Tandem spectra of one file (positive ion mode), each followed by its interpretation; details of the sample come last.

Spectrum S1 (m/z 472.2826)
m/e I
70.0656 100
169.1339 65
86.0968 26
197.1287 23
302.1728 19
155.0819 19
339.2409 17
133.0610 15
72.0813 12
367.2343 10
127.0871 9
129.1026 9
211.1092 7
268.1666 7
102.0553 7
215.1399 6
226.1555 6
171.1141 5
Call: By mass alone: 169.1339 C9H17N2O+, 155.0819 C7H11N2O2+, 129.1026 C6H13N2O+, 127.0871 C6H11N2O+, 102.0553 C4H8NO2+, 86.0968 C5H12N+, 72.0813 C4H10N+, 70.0656 C4H8N+. Possible markers: 86.0968 (leucine or isoleucine immonium), 70.0656 (proline immonium). Formula candidates: C26H38N3O5+, score 0.10. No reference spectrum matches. Elutes at 165 s.

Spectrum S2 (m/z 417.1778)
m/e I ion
70.0656 100 C4H8N+
86.0967 46 C5H12N+
125.0712 37 C6H9N2O+
256.1451 27 C15H18N3O+ (loss of C5H7NO5)
159.0921 24 C10H11N2+
284.1393 21 C16H18N3O2+ (loss of C4H7NO4)
303.0979 18 C15H15N2O5+ (loss of C5H10N2O)
72.0811 13 C4H10N+
320.1239 9 C15H18N3O5+ (loss of C5H7NO)
417.1776 6 precursor
170.0606 4 C11H8NO+
Call: [M+H]+ of C20H24N4O6; probably O=C(O)CC(NC(=O)C(Cc1c[nH]c2ccccc12)NC(=O)C1CCCN1)C(=O)O or a near isomer. Likely class: Peptidomimetics. Elutes at 124 s.
Possible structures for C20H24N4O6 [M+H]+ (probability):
O=C(O)CC(NC(=O)C(Cc1c[nH]c2ccccc12)NC(=O)C1CCCN1)C(=O)O (0.73)
something else (0.27)

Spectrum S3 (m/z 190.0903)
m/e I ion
173.0636 100 C8H13O2S+ (loss of NH3)
101.0423 65 C5H9S+ (loss of C3H7NO2)
86.0967 56 C5H12N+ (loss of C3H4O2S)
190.0900 48 precursor
58.9956 40 C2H3S+ (loss of C6H13NO2)
144.0845 19 C7H14NS+ (loss of CH2O2)
69.0704 16 C5H9+ (loss of C3H7NO2S)
86.9902 16 C3H3OS+ (loss of C5H13NO)
105.0008 12 C3H5O2S+ (loss of C5H11N)
67.0549 12 C5H7+ (loss of C3H9NO2S)
76.0221 11 C2H6NS+ (loss of C6H10O2)
88.0216 10 C3H6NS+ (loss of C5H10O2)
127.0580 6 C7H11S+ (loss of CH5NO2)
61.0113 6 C2H5S+ (loss of C6H11NO2)
85.0110 5 C4H5S+ (loss of C4H11NO2)
Call: Tentatively 2-(2-methylpropyl)-1,3-thiazolidine-4-carboxylic acid, CC(C)CC1NC(C(=O)O)CS1 (C8H15NO2S, [M+H]+). Likely class: Carboxylic acids and derivatives. Elutes at 149 s.
Possible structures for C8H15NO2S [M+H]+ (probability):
2-(2-methylpropyl)-1,3-thiazolidine-4-carboxylic acid, CC(C)CC1NC(C(=O)O)CS1 (0.66)
2-butan-2-yl-1,3-thiazolidine-4-carboxylic acid, CCC(C)C1NC(C(=O)O)CS1 (0.05)
something else (0.29)

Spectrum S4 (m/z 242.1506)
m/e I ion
225.1240 100 C11H17N2O3+ (loss of NH3)
197.1289 90 C10H17N2O2+ (loss of CH3NO)
86.0967 88 C5H12N+ (loss of C6H8N2O3)
84.0447 32 C4H6NO+ (loss of C7H14N2O2)
129.0662 15 C5H9N2O2+ (loss of C6H11NO)
141.0662 11 C6H9N2O2+ (loss of C5H11NO)
62.0190 6
Call: Tentatively CC(C)CC1NC(=O)C(CCC(N)=O)NC1=O or a related isomer (C11H19N3O3, [M+H]+). Likely class: Carboxylic acids and derivatives. Elutes at 124 s.
Possible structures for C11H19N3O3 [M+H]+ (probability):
CC(C)CC1NC(=O)C(CCC(N)=O)NC1=O (0.64)
3-(5-butan-2-yl-3,6-dioxopiperazin-2-yl)propanamide, CCC(C)C1NC(=O)C(CCC(N)=O)NC1=O (in silico) (0.03)
something else (0.33)

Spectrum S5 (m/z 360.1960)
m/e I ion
229.1553 100 C11H21N2O3+ (loss of C5H9NOS)
70.0656 93 C4H8N+
86.0967 59 C5H12N+
72.0812 52 C4H10N+
104.0531 33 C4H10NS+
201.1239 31 C9H17N2O3+ (loss of C7H13NOS)
229.1190 31 C10H17N2O4+ (loss of C6H13NS)
243.1347 21 C11H19N2O4+ (loss of C5H11NS)
215.1398 16 C10H19N2O3+ (loss of C6H11NOS)
360.1940 15 precursor
56.0501 13 C3H6N+
201.1060 12 C9H17N2OS+ (loss of C7H13NO3)
197.1288 11 C10H17N2O2+ (loss of C6H13NO2S)
132.1024 9 C6H14NO2+
102.0551 9 C4H8NO2+
183.1130 7 C9H15N2O2+ (loss of C7H15NO2S)
181.0976 7 C9H13N2O2+ (loss of C7H17NO2S)
183.1495 7 C10H19N2O+ (loss of C6H11NO3S)
Call: Ion C16H30N3O4S+, likely [M+H]+ of C16H29N3O4S; structure open. A better scan would help confirm this. Elutes at 164 s.
Possible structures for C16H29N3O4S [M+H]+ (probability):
Met-Pro-Leu, CSCCC(N)C(=O)N1CCCC1C(=O)NC(CC(C)C)C(=O)O (0.16)
Met-Pro-Ile, CCC(C)C(NC(=O)C1CCCN1C(=O)C(N)CCSC)C(=O)O (0.13)
something else (0.71)

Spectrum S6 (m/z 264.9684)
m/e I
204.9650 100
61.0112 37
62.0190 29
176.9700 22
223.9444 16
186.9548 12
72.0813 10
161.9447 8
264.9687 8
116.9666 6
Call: Likely inorganic or metal-containing ion. Elutes at 134 s.

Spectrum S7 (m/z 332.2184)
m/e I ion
72.0812 100 C4H10N+
173.1288 97 C8H17N2O2+ (loss of C7H13NO3)
86.0967 74 C5H12N+
201.1238 71 C9H17N2O3+ (loss of C6H13NO2)
233.1500 50 C10H21N2O4+ (loss of C5H9NO)
128.1073 44 C7H14NO+
74.0604 43 C3H8NO+
187.1446 35 C9H19N2O2+ (loss of C6H11NO3)
215.1395 30 C10H19N2O3+ (loss of C5H11NO2)
219.1347 18 C9H19N2O4+ (loss of C6H11NO)
132.1021 17 C6H14NO2+
142.1236 11 C8H16NO+ (loss of C7H14N2O4)
70.0658 11 C4H8N+
138.0923 10 C8H12NO+ (loss of C7H18N2O4)
185.1656 10 C10H21N2O+ (loss of C5H9NO4)
183.1136 7 C9H15N2O2+ (loss of C6H15NO3)
314.2101 7
152.1078 6 C9H14NO+ (loss of C6H16N2O4)
Call: Ion C15H30N3O5+, likely [M+H]+ of C15H29N3O5; structure open. Likely class: Polypeptides. Elutes at 166 s.
Possible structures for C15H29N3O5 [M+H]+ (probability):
Leu-Thr-Val, CC(C)CC(N)C(=O)NC(C(=O)NC(C(=O)O)C(C)C)C(C)O (0.07)
Val-Thr-Leu, CC(C)CC(NC(=O)C(NC(=O)C(N)C(C)C)C(C)O)C(=O)O (0.07)
something else (0.86)

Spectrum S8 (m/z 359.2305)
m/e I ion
86.0967 100 C5H12N+
242.1506 29 C11H20N3O3+ (loss of C5H11NO2)
228.1351 24 C10H18N3O3+ (loss of C6H13NO2)
72.0812 23 C4H10N+
131.1181 19 C6H15N2O+
225.1240 11 C11H17N2O3+ (loss of C5H14N2O2)
229.1178 8
183.1138 7 C9H15N2O2+ (loss of C7H16N2O3)
246.1457 6 C10H20N3O4+ (loss of C6H11NO)
70.0656 5 C4H8N+
129.1026 5 C6H13N2O+
208.0975 4
Call: Tentatively Leu-Gln-Val, CC(C)CC(N)C(=O)NC(CCC(N)=O)C(=O)NC(C(=O)O)C(C)C or a related isomer (C16H30N4O5, [M+H]+). Elutes at 131 s.
Possible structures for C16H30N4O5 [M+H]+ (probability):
Leu-Gln-Val, CC(C)CC(N)C(=O)NC(CCC(N)=O)C(=O)NC(C(=O)O)C(C)C (0.07)
Val-Gln-Ile, CCC(C)C(NC(=O)C(CCC(N)=O)NC(=O)C(N)C(C)C)C(=O)O (0.05)
Val-Gln-Leu, CC(C)CC(NC(=O)C(CCC(N)=O)NC(=O)C(N)C(C)C)C(=O)O (0.04)
something else (0.84)

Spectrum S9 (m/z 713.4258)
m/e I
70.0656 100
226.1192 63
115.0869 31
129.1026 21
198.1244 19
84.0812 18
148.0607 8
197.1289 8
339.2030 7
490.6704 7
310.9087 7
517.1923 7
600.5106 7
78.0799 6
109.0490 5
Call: By mass alone: 148.0607 C5H10NO4+, 129.1026 C6H13N2O+, 115.0869 C5H11N2O+, 84.0812 C5H10N+, 70.0656 C4H8N+. Possible markers: 84.0812 (lysine or pipecolate immonium), 70.0656 (proline immonium). Formula: undetermined. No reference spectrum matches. Elutes at 139 s.

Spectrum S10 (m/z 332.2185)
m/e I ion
86.0967 100 C5H12N+
187.1445 48 C9H19N2O2+ (loss of C6H11NO3)
219.1345 42 C9H19N2O4+ (loss of C6H11NO)
215.1395 42 C10H19N2O3+ (loss of C5H11NO2)
142.1231 22 C8H16NO+ (loss of C7H14N2O4)
74.0605 22 C3H8NO+
173.1290 19 C8H17N2O2+ (loss of C7H13NO3)
72.0813 15 C4H10N+
201.1238 12 C9H17N2O3+ (loss of C6H13NO2)
118.0866 8 C5H12NO2+
314.2095 6
197.1292 5 C10H17N2O2+ (loss of C5H13NO3)
233.1506 5 C10H21N2O4+ (loss of C5H9NO)
69.0705 4 C5H9+
152.1074 4 C9H14NO+ (loss of C6H16N2O4)
128.1076 4 C7H14NO+
Call: Tentatively Ile-Thr-Val, CCC(C)C(N)C(=O)NC(C(=O)NC(C(=O)O)C(C)C)C(C)O or a related isomer (C15H29N3O5, [M+H]+). Likely class: Polypeptides. Elutes at 142 s.
Possible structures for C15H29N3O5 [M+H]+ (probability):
Ile-Thr-Val, CCC(C)C(N)C(=O)NC(C(=O)NC(C(=O)O)C(C)C)C(C)O (0.41)
Leu-Thr-Val, CC(C)CC(N)C(=O)NC(C(=O)NC(C(=O)O)C(C)C)C(C)O (0.07)
something else (0.52)

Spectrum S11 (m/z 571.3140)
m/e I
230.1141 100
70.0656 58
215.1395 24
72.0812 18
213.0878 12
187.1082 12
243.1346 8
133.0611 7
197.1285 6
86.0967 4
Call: By mass alone: 72.0812 C4H10N+, 70.0656 C4H8N+. Possible markers: 70.0656 (proline immonium). Formula candidates: C30H43N4O7+, score 0.13. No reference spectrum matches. Elutes at 153 s.

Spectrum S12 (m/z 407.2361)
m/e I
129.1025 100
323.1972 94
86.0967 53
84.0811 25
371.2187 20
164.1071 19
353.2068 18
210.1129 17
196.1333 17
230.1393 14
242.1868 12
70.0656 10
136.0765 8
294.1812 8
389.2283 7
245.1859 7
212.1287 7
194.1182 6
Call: By mass alone: 164.1071 C10H14NO+, 136.0765 C8H10NO+, 129.1025 C6H13N2O+, 86.0967 C5H12N+, 84.0811 C5H10N+, 70.0656 C4H8N+. Possible markers: 86.0967 (leucine or isoleucine immonium), 84.0811 (lysine or pipecolate immonium). Formula: undetermined. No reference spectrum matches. Elutes at 161 s.

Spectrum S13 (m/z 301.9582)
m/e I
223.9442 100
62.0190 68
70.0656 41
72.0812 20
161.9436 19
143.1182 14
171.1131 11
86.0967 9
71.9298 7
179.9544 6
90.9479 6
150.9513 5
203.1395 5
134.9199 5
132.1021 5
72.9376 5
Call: Likely inorganic or metal-containing ion. Elutes at 144 s.

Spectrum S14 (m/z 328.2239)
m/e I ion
106.0501 100 C3H8NO3+
86.0967 75 C5H12N+
197.1289 51 C10H17N2O2+ (loss of C6H13NO2)
72.0812 38 C4H10N+
60.0449 38 C2H6NO+
70.0656 34 C4H8N+
84.0448 19 C4H6NO+
171.1497 16 C9H19N2O+ (loss of C7H11NO3)
312.1560 16
185.1654 12 C10H21N2O+ (loss of C6H9NO3)
129.0662 9 C5H9N2O2+ (loss of C11H21NO2)
88.0395 9 C3H6NO2+
225.1240 9 C11H17N2O3+ (loss of C5H13NO)
199.1445 8 C10H19N2O2+ (loss of C6H11NO2)
141.0659 7 C6H9N2O2+ (loss of C10H21NO2)
211.1078 7 C10H15N2O3+ (loss of C6H15NO)
199.1078 5 C9H15N2O3+ (loss of C7H15NO)
141.1026 5 C7H13N2O+ (loss of C9H17NO3)
Call: Best ion formula, uncertain: C16H30N3O4+. Elutes at 157 s.

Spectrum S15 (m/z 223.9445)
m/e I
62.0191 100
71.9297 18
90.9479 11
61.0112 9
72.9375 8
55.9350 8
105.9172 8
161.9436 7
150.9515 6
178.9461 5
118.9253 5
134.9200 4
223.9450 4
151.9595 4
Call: Likely inorganic or metal-containing ion. Elutes at 142 s.

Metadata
Acquired on: Q Exactive
Preparation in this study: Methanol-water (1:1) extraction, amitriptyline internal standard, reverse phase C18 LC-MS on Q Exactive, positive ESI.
Run type: medium control
Treatment: reference chemical mix
Time: 24 h
Method: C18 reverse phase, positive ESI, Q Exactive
Extract: methanol-water (1:1)
Medium: diluted BHI
Setting: anaerobic
Title: Bacteroides thetaiotaomicron
Accession: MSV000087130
